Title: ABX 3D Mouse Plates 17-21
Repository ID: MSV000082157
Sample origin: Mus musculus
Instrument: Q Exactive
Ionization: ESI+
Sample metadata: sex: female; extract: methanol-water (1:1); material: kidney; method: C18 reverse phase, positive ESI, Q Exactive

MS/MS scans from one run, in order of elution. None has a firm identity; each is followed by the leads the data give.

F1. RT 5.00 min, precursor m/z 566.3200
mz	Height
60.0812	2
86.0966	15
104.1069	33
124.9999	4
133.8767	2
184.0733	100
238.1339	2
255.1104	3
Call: The ion is C28H50NNaO7P+. A better scan would help confirm this.
Annotated peaks: m/z 104.1069 C5H14NO+ | m/z 86.0966 C5H12N+

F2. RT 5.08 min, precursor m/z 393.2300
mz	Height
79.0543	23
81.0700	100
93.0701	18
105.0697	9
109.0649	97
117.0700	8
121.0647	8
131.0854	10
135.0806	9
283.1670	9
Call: By mass alone: 135.0806 C9H11O+, 131.0854 C10H11+, 121.0647 C8H9O+, 117.0700 C9H9+, 109.0649 C7H9O+, 105.0697 C8H9+, 93.0701 C7H9+, 81.0700 C6H9+, 79.0543 C6H7+. Ranked ion formulas (unconfirmed): C19H37O6S+ (87% of fragment height); C22H34ClN2O2+ (90% of fragment height). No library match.

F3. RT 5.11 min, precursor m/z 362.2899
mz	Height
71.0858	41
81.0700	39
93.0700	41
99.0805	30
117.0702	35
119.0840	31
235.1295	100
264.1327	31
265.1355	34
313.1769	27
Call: Ion formula probably C19H40NO5+.
Annotated peaks: m/z 117.0702 C9H9+ | m/z 99.0805 C6H11O+ | m/z 93.0700 C7H9+ | m/z 81.0700 C6H9+ | m/z 71.0858 C5H11+

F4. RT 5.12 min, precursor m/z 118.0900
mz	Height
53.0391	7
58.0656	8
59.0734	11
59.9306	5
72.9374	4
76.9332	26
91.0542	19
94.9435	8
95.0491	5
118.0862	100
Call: Formula: undetermined. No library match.

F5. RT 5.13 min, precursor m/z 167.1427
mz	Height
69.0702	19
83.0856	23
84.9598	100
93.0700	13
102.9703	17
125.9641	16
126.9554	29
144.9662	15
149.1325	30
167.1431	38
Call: The ion is C11H19O+. Some main peaks are unassigned, so the spectrum may be mixed.

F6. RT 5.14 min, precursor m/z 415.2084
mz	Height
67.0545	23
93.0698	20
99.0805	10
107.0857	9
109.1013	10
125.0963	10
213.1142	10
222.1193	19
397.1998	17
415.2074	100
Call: Ion formula probably C22H32NaO6+.
Chance of each structure for C22H32O6 [M+Na]+: Akaeolide, CCCC1C(=O)C2CCC3(C)CC(C)C(O3)C(O)C=C(C)C(=O)CC1OC2=O: 14% | none of these: 86%
Annotated peaks: m/z 415.2074 precursor | m/z 397.1998 C22H30NaO5+ | m/z 125.0963 C8H13O+ | m/z 109.1013 C8H13+ | m/z 107.0857 C8H11+ | m/z 99.0805 C6H11O+ | m/z 93.0698 C7H9+ | m/z 67.0545 C5H7+

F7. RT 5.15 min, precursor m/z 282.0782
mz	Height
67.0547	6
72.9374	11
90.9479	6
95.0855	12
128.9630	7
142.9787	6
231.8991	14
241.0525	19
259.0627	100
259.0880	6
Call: By mass alone: 95.0855 C7H11+, 67.0547 C5H7+. Formula: undetermined. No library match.

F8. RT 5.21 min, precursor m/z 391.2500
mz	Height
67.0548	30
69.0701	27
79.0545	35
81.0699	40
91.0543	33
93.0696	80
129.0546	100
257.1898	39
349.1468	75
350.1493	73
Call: By mass alone: 129.0546 C6H9O3+, 93.0696 C7H9+, 91.0543 C7H7+, 81.0699 C6H9+, 79.0545 C6H7+, 69.0701 C5H9+, 67.0548 C5H7+. Formula: undetermined. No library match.

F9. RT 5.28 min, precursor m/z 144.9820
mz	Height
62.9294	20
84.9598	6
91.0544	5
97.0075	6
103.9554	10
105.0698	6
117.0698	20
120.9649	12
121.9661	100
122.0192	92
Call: Reads as inorganic or metal-containing ion.

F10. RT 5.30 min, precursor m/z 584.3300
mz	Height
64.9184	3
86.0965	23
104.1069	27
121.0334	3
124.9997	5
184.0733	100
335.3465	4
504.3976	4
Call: By mass alone: 104.1069 C5H14NO+, 86.0965 C5H12N+. Formula: undetermined. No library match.

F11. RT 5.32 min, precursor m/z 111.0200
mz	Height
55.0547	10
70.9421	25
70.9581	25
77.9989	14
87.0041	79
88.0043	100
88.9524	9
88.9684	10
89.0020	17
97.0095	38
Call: Formula: undetermined. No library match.

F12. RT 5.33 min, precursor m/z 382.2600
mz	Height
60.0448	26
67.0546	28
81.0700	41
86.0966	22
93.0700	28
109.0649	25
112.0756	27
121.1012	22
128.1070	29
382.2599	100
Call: Ion formula probably C21H36NO5+. A better scan would help confirm this.
Annotated peaks: m/z 382.2599 precursor | m/z 128.1070 C7H14NO+ | m/z 121.1012 C9H13+ | m/z 112.0756 C6H10NO+ | m/z 109.0649 C7H9O+ | m/z 93.0700 C7H9+ | m/z 86.0966 C5H12N+ | m/z 81.0700 C6H9+ | m/z 67.0546 C5H7+ | m/z 60.0448 C2H6NO+

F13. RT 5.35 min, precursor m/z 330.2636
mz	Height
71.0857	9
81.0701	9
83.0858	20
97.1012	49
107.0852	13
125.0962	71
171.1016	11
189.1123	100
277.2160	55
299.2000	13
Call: C18H36NO4+; most likely C18H32O4 as [M+NH4]+. No structure assigned.
Chance of each structure for C18H32O4 [M+NH4]+: 9-[(Z)-non-2-enoxy]-9-oxononanoic acid, CCCCCCC=CCOC(=O)CCCCCCCC(=O)O: 49% | none of these: 51%
Annotated peaks: m/z 277.2160 C18H29O2+ | m/z 189.1123 C9H17O4+ | m/z 171.1016 C9H15O3+ | m/z 125.0962 C8H13O+ | m/z 107.0852 C8H11+ | m/z 97.1012 C7H13+ | m/z 83.0858 C6H11+ | m/z 81.0701 C6H9+ | m/z 71.0857 C5H11+

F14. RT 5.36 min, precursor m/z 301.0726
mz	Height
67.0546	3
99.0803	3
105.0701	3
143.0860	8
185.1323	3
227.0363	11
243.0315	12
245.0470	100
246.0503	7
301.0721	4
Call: By mass alone: 143.0860 C11H11+. Ranked ion formulas (unconfirmed): C16H14ClN2O2+ (73% of fragment height). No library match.

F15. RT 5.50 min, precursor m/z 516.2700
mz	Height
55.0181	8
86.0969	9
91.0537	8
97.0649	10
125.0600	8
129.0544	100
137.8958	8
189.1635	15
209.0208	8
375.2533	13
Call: Ion formula probably C25H43NO8P+.
Annotated peaks: m/z 375.2533 C23H35O4+ | m/z 209.0208 C6H10O6P+ | m/z 189.1635 C14H21+ | m/z 129.0544 C6H9O3+ | m/z 125.0600 C7H9O2+ | m/z 97.0649 C6H9O+ | m/z 91.0537 C7H7+ | m/z 86.0969 C5H12N+ | m/z 55.0181 C3H3O+

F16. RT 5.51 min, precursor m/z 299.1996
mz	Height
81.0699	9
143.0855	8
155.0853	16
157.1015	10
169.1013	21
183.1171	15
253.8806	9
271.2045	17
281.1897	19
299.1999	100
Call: Tentatively 15-deoxy-PGJ2, CCCCCC=CC=C1C(=O)C=CC1CC=CCCCC(=O)O (C20H28O3, [M+H-H2O]+).
Chance of each structure for C20H28O3 [M+H-H2O]+: 15-deoxy-PGJ2, CCCCCC=CC=C1C(=O)C=CC1CC=CCCCC(=O)O: 67% | 15-deoxy-Delta(12,14)-prostaglandin A2, CCCCCC=CC=C1C=CC(=O)C1CC=CCCCC(=O)O: 5% | 8-deoxy-J2-IsoP, CCCCCC1C(=O)C=CC1=CC=CCC=CCCCC(=O)O: 4% | 12-deoxy-J2-IsoP, CCCCCC=CCC=CC=C1C(=O)C=CC1CCCC(=O)O: 3% | none of these: 21%
Annotated peaks: m/z 299.1999 precursor | m/z 281.1897 C20H25O+ | m/z 183.1171 C14H15+ | m/z 169.1013 C13H13+ | m/z 157.1015 C12H13+ | m/z 155.0853 C12H11+ | m/z 143.0855 C11H11+ | m/z 81.0699 C6H9+

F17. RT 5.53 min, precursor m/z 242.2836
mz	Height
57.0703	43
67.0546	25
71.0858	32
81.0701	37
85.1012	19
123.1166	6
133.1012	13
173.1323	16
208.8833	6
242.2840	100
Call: The ion is C16H36N+.

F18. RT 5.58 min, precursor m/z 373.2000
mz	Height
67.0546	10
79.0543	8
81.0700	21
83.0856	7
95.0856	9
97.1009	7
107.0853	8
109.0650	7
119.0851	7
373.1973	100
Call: Ranked ion formulas (unconfirmed): C22H29O5+ (81% of fragment height). If C22H29O5+: fragments: 119.0851 C9H11+, 109.0650 C7H9O+, 107.0853 C8H11+, 97.1009 C7H13+, 95.0856 C7H11+, 83.0856 C6H11+, 81.0700 C6H9+, 79.0543 C6H7+, 67.0546 C5H7+. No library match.

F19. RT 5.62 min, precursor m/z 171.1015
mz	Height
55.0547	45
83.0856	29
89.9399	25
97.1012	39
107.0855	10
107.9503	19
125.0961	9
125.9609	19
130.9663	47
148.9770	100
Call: The ion is C9H15O3+. Another ion of the same compound would help confirm this. Some main peaks are unassigned, so the spectrum may be mixed.

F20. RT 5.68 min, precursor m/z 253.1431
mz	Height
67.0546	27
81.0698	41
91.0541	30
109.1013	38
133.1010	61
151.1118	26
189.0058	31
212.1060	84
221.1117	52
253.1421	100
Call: The ion is C14H21O4+.
Annotated peaks: m/z 253.1421 precursor | m/z 151.1118 C10H15O+ | m/z 133.1010 C10H13+ | m/z 109.1013 C8H13+ | m/z 91.0541 C7H7+ | m/z 81.0698 C6H9+ | m/z 67.0546 C5H7+

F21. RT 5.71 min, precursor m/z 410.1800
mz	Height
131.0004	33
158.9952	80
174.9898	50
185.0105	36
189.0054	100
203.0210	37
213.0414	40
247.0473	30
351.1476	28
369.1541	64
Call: Formula: undetermined. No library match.

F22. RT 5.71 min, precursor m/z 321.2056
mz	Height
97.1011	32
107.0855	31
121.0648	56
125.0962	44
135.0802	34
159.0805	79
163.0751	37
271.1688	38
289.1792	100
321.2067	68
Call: A weak lead: FA 18:5;O2 methyl ester, C19H28O4, [M+H]+.
Annotated peaks: m/z 321.2067 precursor | m/z 289.1792 C18H25O3+ | m/z 271.1688 C18H23O2+ | m/z 163.0751 C10H11O2+ | m/z 159.0805 C11H11O+ | m/z 135.0802 C9H11O+ | m/z 125.0962 C8H13O+ | m/z 121.0648 C8H9O+ | m/z 107.0855 C8H11+ | m/z 97.1011 C7H13+

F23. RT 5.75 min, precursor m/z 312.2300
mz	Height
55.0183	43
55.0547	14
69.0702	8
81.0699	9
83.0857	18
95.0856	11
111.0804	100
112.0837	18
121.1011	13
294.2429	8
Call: By mass alone: 121.1011 C9H13+, 111.0804 C7H11O+, 95.0856 C7H11+, 83.0857 C6H11+, 81.0699 C6H9+, 69.0702 C5H9+, 55.0547 C4H7+, 55.0183 C3H3O+. Formula: undetermined. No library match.

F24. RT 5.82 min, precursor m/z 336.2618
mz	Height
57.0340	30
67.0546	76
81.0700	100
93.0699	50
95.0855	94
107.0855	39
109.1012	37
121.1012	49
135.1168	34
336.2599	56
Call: A weak lead: MG 18:3, C21H36O4, [M+H-H2O]+. What was isolated is the M+1 isotope of that ion.

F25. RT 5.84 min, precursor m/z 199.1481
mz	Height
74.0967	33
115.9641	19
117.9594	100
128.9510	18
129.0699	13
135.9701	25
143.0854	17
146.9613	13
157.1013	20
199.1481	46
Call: The ion is C15H19+. Possibly formed in the source. Some main peaks are unassigned, so the spectrum may be mixed.

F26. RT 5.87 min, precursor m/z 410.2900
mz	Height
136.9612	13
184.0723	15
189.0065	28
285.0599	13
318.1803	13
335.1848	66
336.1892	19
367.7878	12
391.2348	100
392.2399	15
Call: Ion formula probably C23H40NO5+. A better scan would help confirm this.

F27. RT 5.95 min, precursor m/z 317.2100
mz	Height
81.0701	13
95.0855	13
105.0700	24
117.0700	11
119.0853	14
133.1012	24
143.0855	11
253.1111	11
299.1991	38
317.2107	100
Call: C20H29O3+; most likely C20H28O3 as [M+H]+. No structure assigned.
Chance of each structure for C20H28O3 [M+H]+: Cafestol, CC12CCc3occc3C1CCC13CC(CCC12)C(O)(CO)C3: 48% | CC=CC1CC2OC2C1C=CCC=CCC=CCCCC(=O)O: 4% | none of these: 48%
Annotated peaks: m/z 317.2107 precursor | m/z 143.0855 C11H11+ | m/z 133.1012 C10H13+ | m/z 119.0853 C9H11+ | m/z 117.0700 C9H9+ | m/z 105.0700 C8H9+ | m/z 95.0855 C7H11+ | m/z 81.0701 C6H9+

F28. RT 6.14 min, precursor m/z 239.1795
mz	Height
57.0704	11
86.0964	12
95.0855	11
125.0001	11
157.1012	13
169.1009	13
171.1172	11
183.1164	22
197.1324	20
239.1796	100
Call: Losses from the precursor: C3H6 to 197.1324, C4H8 to 183.1164, C5H8 to 171.1172. By mass alone: 171.1172 C13H15+, 169.1009 C13H13+, 157.1012 C12H13+, 95.0855 C7H11+, 57.0704 C4H9+. Formula: undetermined. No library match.

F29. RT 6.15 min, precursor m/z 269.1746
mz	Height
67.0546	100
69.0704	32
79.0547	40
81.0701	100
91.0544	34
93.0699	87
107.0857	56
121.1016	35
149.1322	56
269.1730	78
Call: Ranked ion formulas (unconfirmed): C15H25O4+ (97% of fragment height). If C15H25O4+: fragment formulas: 149.1322 C11H17+, 121.1016 C9H13+, 107.0857 C8H11+, 93.0699 C7H9+, 91.0544 C7H7+, 81.0701 C6H9+, 79.0547 C6H7+, 69.0704 C5H9+, 67.0546 C5H7+. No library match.

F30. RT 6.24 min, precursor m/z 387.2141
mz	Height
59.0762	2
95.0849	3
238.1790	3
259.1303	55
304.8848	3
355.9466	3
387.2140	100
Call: Ion formula probably C21H32NaO5+.
Annotated peaks: m/z 387.2140 precursor | m/z 259.1303 C14H20NaO3+ | m/z 95.0849 C7H11+
